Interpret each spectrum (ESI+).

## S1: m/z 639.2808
strong (>30%): 565.2439 [C33H33N4O5+ loss of C3H6O2] 639.2807 [C36H39N4O7+ precursor]
medium (5-30%): 465.2282 480.2520 503.2441 521.2541 535.2696 537.2496 [C32H33N4O4+ loss of C4H6O3] 552.2722 579.2600 [C34H35N4O5+ loss of C2H4O2] 580.2668 607.2540
weak (<5%): 479.2439 621.2710 [C36H37N4O6+ loss of H2O]
Assignment: Best ion formula, uncertain: C36H39N4O7+. tR 12.0 min.

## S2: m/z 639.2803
strong (>30%): 565.2440 [C33H33N4O5+ loss of C3H6O2] 639.2807 [C36H39N4O7+ precursor]
medium (5-30%): 465.2281 480.2518 503.2438 521.2544 580.2670 607.2538 621.2698 [C36H37N4O6+ loss of H2O]
weak (<5%): 479.2448 537.2495 [C32H33N4O4+ loss of C4H6O3] 552.2723 579.2610 [C34H35N4O5+ loss of C2H4O2]
Assignment: Best ion formula, uncertain: C36H39N4O7+. tR 12.1 min.

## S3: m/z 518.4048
strong (>30%): 245.1381 [C12H21O5+] 313.2733 [C19H37O3+] 483.3676 [C28H51O6+ loss of H2O + NH3]
medium (5-30%): 57.0706 [C4H9+] 71.0862 [C5H11+] 83.0861 [C6H11+] 95.0859 [C7H11+] 100.1124 111.0806 [C7H11O+] 175.0961 [C8H15O4+] 189.1121 [C9H17O4+] 213.1119 [C11H17O4+] 216.0762 216.0894
Assignment: Best ion formula, uncertain: C28H56NO7+. tR 12.2 min.

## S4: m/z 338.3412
strong (>30%): 338.3413 [C22H44NO+ precursor]
medium (5-30%): 57.0706 [C4H9+] 69.0705 [C5H9+] 71.0861 [C5H11+] 81.0704 [C6H9+] 83.0861 [C6H11+] 95.0859 [C7H11+] 97.1016 [C7H13+] 109.1014 [C8H13+] 111.1171 [C8H15+] 135.1168 [C10H15+] 214.8805 303.3041 [C22H39+ loss of H2O + NH3] 321.3149 [C22H41O+ loss of NH3]
Assignment: C22H44NO+; most likely C22H43NO as [M+H]+. No structure assigned. Class: Fatty Acyls. tR 12.2 min.

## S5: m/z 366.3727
strong (>30%): 366.3728 [C24H48NO+ precursor]
medium (5-30%): 57.0706 [C4H9+] 69.0705 [C5H9+] 81.0704 [C6H9+] 83.0861 [C6H11+] 95.0860 [C7H11+] 97.1017 [C7H13+] 111.1173 [C8H15+] 135.1168 [C10H15+] 216.0701 216.0834 284.2947 [C18H38NO+ loss of C6H10] 331.3356 [C24H43+ loss of H2O + NH3] 349.3462 [C24H45O+ loss of NH3]
Assignment: Ion formula C24H48NO+; adduct and structure open. tR 12.3 min.

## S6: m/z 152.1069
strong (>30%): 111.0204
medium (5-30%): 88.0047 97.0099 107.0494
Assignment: Best ion formula, uncertain: C9H14NO+. Some main peaks are unassigned, so the spectrum may be mixed. tR 12.3 min.

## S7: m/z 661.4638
strong (>30%): 661.4659 [C37H66NaO8+ precursor]
medium (5-30%): 301.6904 349.1983 [C18H30NaO5+]
weak (<5%): 56.9018 405.2252 [C21H34NaO6+] 510.1922 547.3918 625.4433
Assignment: Best ion formula, uncertain: C37H66NaO8+. tR 12.4 min.

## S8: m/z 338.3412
strong (>30%): 338.3414 [C22H44NO+ precursor]
medium (5-30%): 57.0706 [C4H9+] 69.0705 [C5H9+] 71.0862 [C5H11+] 81.0704 [C6H9+] 83.0861 [C6H11+] 95.0860 [C7H11+] 97.1016 [C7H13+] 109.1015 [C8H13+] 111.1171 [C8H15+] 121.1014 [C9H13+] 135.1169 [C10H15+] 303.3044 [C22H39+ loss of H2O + NH3] 321.3148 [C22H41O+ loss of NH3]
Assignment: Tentatively the lipid FA 22:1 amide (C22H43NO, [M+H]+). tR 12.4 min.

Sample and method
Organism listed for the study: Synechococcus and Environmental
Mass spectrometer: Q-Exactive HF
Preparation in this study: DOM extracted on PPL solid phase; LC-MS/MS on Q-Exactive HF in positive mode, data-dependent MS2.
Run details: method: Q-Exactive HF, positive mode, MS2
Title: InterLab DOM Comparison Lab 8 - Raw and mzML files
Tags: InterLab DOM Samples
